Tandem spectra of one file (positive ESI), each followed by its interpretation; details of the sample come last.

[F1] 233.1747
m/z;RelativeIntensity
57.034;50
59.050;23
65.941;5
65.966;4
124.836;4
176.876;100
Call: Ion formula C12H25O4+; adduct and structure open. A better scan would help confirm this. Much of the strong signal is not assigned to this ion. Elutes at 7.1 min. Collision energy 35.

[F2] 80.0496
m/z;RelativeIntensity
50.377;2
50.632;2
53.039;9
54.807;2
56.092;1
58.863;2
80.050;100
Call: Ion formula C5H6N+; adduct and structure open. A better scan would help confirm this. (p = 0.98). Elutes at 7.1 min. Collision energy 35.
Assigned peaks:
53.039 C4H5+
80.050 C5H6N+ (precursor)

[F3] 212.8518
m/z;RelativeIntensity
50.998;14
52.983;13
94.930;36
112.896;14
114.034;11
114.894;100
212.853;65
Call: Likely inorganic or metal-containing ion. (p = 0.80). Elutes at 7.1 min. Collision energy 35.

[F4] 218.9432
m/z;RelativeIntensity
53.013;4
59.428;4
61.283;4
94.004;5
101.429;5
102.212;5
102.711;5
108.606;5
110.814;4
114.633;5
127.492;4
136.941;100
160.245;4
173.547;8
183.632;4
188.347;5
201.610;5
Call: Probably not a sample metabolite as such: salt cluster ion, C2H6O6PNaK+. A better scan would help confirm this. (p = 0.95). Elutes at 7.1 min. Collision energy 35.

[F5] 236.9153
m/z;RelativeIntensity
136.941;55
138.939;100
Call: Best ion formula, uncertain: C3H4NaO5P2S+. A better scan would help confirm this. (p = 0.87). Elutes at 7.1 min. Collision energy 35.

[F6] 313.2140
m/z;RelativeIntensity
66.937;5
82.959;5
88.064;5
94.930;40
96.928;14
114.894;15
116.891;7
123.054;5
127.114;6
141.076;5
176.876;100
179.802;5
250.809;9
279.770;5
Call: Ion formula C16H34KO3+; adduct and structure open. This ion alone may not settle the call. Much of the strong signal is not assigned to this ion. Elutes at 7.1 min. Collision energy 35.

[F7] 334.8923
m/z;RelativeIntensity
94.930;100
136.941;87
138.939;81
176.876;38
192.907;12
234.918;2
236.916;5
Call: Likely inorganic or metal-containing ion. (p = 0.80). Elutes at 7.1 min. Collision energy 35.

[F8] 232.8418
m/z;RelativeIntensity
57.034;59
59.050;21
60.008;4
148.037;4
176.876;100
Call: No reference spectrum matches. Formula: undetermined. Elutes at 7.1 min. Collision energy 35.

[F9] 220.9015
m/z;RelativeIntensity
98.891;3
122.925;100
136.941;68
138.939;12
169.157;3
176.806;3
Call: Probably not a sample metabolite as such: salt cluster ion, CH4O6PK2+. (p = 0.95). Elutes at 7.1 min. Collision energy 35.

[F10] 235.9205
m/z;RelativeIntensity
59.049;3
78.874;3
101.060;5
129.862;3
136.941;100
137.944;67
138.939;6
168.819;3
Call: Likely inorganic or metal-containing ion. (p = 0.80). Elutes at 7.1 min. Collision energy 35.

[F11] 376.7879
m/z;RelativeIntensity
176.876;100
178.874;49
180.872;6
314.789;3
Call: Likely inorganic or metal-containing ion. (p = 0.80). Elutes at 7.1 min. Collision energy 35.

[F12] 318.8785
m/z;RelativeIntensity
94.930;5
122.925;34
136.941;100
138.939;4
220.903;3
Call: Likely inorganic or metal-containing ion. (p = 0.80). Elutes at 7.1 min. Collision energy 35.

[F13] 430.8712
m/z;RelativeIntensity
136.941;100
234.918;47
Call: Likely inorganic or metal-containing ion. A better scan would help confirm this. (p = 0.78). Elutes at 7.1 min. Collision energy 35.

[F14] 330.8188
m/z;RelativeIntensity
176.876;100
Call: Likely inorganic or metal-containing ion. A better scan would help confirm this. (p = 0.78). Elutes at 7.1 min. Collision energy 35.

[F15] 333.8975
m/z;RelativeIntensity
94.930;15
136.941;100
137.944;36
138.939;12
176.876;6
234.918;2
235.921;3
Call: Likely inorganic or metal-containing ion. (p = 0.80). Elutes at 7.1 min. Collision energy 35.

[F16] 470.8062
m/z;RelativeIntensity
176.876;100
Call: Likely inorganic or metal-containing ion. A better scan would help confirm this. (p = 0.78). Elutes at 7.1 min. Collision energy 35.

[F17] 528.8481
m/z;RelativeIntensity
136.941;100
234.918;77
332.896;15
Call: Likely inorganic or metal-containing ion. (p = 0.80). Elutes at 7.1 min. Collision energy 35.

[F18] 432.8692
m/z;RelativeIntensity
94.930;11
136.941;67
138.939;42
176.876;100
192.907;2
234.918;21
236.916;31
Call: Likely inorganic or metal-containing ion. (p = 0.80). Elutes at 7.1 min. Collision energy 35.

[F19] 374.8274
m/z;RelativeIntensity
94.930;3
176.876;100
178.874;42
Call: Likely inorganic or metal-containing ion. A better scan would help confirm this. (p = 0.78). Elutes at 7.2 min. Collision energy 35.

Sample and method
Sample origin: Vibrio cholerae
MS platform: Thermo Fusion Orbitrap
Material: bacterial cells
Strain: N16961 background
Method: hilic pos
Sample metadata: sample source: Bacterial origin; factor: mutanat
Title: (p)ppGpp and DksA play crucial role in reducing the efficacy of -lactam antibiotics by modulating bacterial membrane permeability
